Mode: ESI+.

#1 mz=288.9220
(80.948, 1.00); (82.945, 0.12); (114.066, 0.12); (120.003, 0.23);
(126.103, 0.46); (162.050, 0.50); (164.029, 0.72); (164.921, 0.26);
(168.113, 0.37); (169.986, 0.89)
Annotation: Reads as inorganic or metal-containing ion. A better scan would help confirm this. Estimated probability 0.78. tR 0.3 min.

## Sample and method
Sample origin: Homo sapiens
Mass spectrometer: Q Exactive
Study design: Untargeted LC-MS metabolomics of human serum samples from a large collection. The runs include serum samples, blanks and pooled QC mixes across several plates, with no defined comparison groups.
Material: serum
Title: U19 T1000 Serum Untargeted Metabolomics
Keywords: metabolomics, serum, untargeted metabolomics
